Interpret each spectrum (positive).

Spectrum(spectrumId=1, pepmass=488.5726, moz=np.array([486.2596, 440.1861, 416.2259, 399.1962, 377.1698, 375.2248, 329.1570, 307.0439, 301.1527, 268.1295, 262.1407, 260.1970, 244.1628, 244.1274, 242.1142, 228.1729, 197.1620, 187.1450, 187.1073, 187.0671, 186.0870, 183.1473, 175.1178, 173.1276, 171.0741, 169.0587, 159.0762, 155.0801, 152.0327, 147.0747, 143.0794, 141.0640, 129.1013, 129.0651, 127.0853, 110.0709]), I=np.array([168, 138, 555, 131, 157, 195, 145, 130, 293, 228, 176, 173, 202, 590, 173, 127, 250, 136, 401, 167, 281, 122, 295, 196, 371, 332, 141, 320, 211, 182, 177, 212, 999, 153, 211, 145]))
Fragments with one fitting formula: 169.0587 C7H9N2O3+, 147.0747 C5H11N2O3+, 141.0640 C6H9N2O2+. Eluted at 2.1 min.

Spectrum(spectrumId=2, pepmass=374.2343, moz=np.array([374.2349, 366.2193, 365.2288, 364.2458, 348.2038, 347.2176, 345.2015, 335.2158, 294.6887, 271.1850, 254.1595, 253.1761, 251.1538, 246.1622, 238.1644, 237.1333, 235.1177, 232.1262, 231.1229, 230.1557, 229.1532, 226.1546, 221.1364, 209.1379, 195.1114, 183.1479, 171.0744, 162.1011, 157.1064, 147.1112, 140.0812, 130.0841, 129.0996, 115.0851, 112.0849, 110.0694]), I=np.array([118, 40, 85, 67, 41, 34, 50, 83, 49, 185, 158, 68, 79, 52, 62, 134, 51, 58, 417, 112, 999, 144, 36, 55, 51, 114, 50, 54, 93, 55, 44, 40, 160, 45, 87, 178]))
Fragments with one fitting formula: 171.0744 C7H11N2O3+, 157.1064 C6H13N4O+, 147.1112 C6H15N2O2+. Eluted at 1.1 min.

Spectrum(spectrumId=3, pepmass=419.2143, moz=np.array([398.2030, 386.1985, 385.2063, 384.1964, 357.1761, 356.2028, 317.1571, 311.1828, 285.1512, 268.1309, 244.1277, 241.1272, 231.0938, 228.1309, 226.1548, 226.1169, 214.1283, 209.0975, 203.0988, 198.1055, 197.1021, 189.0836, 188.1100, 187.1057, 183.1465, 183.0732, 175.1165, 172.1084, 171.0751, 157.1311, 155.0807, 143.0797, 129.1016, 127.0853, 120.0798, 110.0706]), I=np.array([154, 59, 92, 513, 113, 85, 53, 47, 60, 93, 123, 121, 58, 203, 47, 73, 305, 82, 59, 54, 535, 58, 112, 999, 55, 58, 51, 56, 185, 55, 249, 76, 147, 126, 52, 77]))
Fragments with one fitting formula: 143.0797 C6H11N2O2+, 129.1016 C6H13N2O+, 120.0798 C8H10N+. Eluted at 2.1 min.

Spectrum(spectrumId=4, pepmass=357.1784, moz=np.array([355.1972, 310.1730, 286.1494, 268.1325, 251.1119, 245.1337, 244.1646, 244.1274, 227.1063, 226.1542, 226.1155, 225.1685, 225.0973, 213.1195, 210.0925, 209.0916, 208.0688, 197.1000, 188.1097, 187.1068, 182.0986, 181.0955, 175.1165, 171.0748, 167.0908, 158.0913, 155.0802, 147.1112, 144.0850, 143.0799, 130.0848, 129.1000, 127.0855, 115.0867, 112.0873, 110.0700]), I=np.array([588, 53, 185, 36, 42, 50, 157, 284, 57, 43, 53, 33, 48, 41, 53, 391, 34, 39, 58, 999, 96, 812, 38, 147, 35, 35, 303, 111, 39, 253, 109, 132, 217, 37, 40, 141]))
Fragments with one fitting formula: 147.1112 C6H15N2O2+, 143.0799 C6H11N2O2+. Eluted at 1.3 min.

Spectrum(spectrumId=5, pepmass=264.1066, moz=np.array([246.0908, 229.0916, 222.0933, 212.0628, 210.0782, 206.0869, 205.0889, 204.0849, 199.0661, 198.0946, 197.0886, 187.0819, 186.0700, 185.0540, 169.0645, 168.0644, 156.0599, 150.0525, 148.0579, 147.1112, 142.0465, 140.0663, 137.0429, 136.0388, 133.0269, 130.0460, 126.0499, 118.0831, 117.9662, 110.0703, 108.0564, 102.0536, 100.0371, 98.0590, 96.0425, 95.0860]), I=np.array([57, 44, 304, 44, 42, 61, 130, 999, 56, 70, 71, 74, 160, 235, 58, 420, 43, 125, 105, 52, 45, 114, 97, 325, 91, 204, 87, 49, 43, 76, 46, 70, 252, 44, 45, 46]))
Ion C10H18NO7+, likely [M+H]+ of C10H17NO7; structure open. Confidence 0.78. Eluted at 1.4 min.
Annotated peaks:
96.0425 C5H6NO+
98.0590 C5H8NO+
102.0536 C4H8NO2+
133.0269 C8H5O2+
136.0388 C7H6NO2+
148.0579 C5H10NO4+
150.0525 C8H8NO2+
168.0644 C8H10NO3+ loss of C2H8O4
198.0946 C6H16NO6+ loss of C4H2O
204.0849 C8H14NO5+ loss of C2H4O2

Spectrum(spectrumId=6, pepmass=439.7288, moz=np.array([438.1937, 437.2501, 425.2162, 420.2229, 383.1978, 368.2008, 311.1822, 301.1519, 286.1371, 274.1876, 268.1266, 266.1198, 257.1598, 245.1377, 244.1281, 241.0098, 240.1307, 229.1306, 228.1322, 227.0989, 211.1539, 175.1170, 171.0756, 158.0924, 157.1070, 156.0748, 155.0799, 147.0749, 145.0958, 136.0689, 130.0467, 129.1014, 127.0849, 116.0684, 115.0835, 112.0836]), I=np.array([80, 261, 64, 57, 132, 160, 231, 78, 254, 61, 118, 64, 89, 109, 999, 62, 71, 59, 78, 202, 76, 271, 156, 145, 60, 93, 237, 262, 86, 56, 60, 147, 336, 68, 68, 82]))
Fragments with one fitting formula: 156.0748 C6H10N3O2+, 116.0684 C5H10NO2+. Eluted at 2.0 min.

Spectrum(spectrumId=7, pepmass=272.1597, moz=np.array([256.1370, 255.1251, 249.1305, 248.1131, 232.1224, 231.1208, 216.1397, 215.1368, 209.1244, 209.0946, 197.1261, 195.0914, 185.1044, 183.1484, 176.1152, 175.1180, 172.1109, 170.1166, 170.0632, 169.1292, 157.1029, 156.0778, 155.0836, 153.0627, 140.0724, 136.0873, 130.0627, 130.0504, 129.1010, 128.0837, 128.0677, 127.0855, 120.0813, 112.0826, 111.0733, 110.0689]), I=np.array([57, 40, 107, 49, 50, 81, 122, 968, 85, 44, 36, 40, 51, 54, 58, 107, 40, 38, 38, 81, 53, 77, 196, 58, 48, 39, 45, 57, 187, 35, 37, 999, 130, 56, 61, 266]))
[M+H]+ of C12H21N3O4; a weak lead is Gly-Pro-Val, CC(C)C(NC(=O)C1CCCN1C(=O)CN)C(=O)O or something close to it. Confidence 0.63. Eluted at 1.9 min.
Annotated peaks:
127.0855 C6H11N2O+
129.1010 C6H13N2O+
183.1484 C10H19N2O+ loss of C2H3NO3
215.1368 C10H19N2O3+ loss of C2H3NO
Structure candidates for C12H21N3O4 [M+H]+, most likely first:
Gly-Pro-Val, CC(C)C(NC(=O)C1CCCN1C(=O)CN)C(=O)O 0.63
not listed 0.37

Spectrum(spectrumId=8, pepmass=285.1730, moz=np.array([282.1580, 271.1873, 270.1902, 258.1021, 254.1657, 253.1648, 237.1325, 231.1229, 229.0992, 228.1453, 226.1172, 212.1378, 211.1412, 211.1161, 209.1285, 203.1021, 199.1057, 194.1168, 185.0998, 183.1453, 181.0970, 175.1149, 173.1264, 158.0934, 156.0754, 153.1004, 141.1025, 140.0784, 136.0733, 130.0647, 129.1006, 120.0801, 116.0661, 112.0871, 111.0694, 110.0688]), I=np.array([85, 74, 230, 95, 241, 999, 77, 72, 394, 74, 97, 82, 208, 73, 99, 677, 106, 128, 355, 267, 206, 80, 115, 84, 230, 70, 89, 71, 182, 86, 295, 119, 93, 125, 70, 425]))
Fragments with one fitting formula: 120.0801 C8H10N+. Eluted at 2.0 min.

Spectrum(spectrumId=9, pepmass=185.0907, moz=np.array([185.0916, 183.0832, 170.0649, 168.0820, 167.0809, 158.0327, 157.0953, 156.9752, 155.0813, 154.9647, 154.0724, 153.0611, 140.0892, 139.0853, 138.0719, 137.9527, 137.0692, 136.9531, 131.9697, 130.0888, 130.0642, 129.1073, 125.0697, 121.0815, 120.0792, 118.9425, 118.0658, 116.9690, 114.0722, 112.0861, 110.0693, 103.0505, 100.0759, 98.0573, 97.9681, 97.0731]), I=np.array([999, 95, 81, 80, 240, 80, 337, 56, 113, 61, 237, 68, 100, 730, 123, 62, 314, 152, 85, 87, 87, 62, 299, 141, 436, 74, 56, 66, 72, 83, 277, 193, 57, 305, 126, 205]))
Ion formula probably C8H13N2O3+. Eluted at 1.9 min.

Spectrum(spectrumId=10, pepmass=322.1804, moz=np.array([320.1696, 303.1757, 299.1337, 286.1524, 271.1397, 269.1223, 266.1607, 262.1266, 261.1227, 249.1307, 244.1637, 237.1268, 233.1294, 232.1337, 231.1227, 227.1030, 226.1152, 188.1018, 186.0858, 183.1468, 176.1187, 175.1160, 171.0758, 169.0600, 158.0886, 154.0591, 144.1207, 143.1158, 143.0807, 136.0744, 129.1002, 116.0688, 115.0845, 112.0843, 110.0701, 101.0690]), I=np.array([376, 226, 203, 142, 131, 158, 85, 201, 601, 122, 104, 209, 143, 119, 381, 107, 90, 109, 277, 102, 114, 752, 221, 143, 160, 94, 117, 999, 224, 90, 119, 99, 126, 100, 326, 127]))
Fragments with one fitting formula: 116.0688 C5H10NO2+, 115.0845 C5H11N2O+, 101.0690 C4H9N2O+. Eluted at 1.9 min.

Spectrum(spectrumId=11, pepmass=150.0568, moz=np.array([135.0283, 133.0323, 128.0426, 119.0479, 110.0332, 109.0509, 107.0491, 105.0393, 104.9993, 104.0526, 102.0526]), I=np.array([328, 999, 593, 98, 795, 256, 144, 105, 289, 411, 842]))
Losses from the precursor: C2H7N to 104.9993, CH4S to 102.0526. Fragments with one fitting formula: 107.0491 C7H7O+. Eluted at 1.3 min.

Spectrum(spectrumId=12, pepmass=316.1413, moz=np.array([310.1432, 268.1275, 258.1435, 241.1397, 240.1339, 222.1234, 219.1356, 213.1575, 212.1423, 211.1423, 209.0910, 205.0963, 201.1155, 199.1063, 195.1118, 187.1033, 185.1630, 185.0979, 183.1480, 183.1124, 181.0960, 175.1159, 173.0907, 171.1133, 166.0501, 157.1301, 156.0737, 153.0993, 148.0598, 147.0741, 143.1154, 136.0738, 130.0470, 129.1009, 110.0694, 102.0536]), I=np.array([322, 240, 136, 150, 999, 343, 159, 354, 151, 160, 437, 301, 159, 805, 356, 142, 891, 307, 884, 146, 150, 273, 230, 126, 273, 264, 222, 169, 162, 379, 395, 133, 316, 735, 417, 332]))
Fragments with one fitting formula: 147.0741 C5H11N2O3+, 102.0536 C4H8NO2+. Tentative formulas, best first: C13H23N3O4P+ (75% of fragment height). Eluted at 1.9 min.

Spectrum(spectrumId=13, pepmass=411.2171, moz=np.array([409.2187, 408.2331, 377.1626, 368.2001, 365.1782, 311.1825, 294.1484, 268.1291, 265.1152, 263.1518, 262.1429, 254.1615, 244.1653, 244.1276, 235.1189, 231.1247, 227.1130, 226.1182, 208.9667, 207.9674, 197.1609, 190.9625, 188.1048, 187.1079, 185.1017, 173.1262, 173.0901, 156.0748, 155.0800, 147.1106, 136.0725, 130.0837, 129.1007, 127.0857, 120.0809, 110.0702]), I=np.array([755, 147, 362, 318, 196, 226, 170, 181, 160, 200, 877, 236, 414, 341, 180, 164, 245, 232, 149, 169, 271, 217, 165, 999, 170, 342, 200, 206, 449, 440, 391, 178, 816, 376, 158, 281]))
Fragments with one fitting formula: 173.0901 C7H13N2O3+, 156.0748 C6H10N3O2+, 147.1106 C6H15N2O2+. Eluted at 2.1 min.

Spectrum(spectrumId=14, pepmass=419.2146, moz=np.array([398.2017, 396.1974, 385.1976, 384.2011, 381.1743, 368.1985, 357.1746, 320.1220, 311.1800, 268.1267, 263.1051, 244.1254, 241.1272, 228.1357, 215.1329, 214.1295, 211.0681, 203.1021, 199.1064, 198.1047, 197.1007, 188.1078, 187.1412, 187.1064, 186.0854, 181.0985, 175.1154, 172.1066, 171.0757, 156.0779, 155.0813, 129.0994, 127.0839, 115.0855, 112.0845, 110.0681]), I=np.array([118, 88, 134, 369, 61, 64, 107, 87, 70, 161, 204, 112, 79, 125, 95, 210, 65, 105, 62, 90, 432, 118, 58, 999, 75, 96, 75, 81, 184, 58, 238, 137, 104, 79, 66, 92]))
Fragments with one fitting formula: 115.0855 C5H11N2O+. Eluted at 2.0 min.

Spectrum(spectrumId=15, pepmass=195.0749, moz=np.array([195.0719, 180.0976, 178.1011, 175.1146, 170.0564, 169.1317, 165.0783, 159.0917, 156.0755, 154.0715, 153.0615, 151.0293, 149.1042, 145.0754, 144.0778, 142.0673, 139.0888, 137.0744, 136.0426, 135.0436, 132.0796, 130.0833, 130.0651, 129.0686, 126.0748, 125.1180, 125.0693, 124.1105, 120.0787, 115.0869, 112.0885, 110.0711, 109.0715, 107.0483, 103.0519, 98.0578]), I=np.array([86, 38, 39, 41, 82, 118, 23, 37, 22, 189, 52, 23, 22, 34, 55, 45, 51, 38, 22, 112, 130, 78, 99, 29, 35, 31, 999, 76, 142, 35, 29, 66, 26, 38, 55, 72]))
Ion formula probably C9H11N2O3+. Confidence 0.66. Eluted at 2.0 min.
Annotated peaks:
120.0787 C8H10N+ loss of CHNO3
125.0693 C6H9N2O+ loss of C3H2O2
135.0436 C8H7O2+ loss of CH4N2O
154.0715 C7H10N2O2+•

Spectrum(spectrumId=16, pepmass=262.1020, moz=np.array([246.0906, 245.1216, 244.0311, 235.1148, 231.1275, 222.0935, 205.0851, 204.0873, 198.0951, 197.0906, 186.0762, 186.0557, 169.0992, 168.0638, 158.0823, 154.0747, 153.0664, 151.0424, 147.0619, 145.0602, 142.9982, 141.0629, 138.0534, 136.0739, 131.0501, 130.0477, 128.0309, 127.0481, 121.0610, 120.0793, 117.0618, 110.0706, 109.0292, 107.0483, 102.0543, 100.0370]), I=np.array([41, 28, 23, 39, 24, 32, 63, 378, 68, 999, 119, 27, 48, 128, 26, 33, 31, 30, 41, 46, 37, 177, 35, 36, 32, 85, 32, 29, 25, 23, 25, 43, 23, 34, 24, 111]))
Ion C9H16N3O6+, likely [M+H]+ of C9H15N3O6; structure open. Eluted at 1.5 min.

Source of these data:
Species: Staphylococcus aureus
Mass spectrometer: maXis
Study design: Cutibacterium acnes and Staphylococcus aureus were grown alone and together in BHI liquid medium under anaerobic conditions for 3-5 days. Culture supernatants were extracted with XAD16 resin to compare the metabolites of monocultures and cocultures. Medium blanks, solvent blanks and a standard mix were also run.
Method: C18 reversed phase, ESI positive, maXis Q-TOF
Material: culture supernatant XAD16 extract
Setting: anaerobic culture
Treatment: monoculture
Strain: JE2
Medium: BHI liquid medium
Title: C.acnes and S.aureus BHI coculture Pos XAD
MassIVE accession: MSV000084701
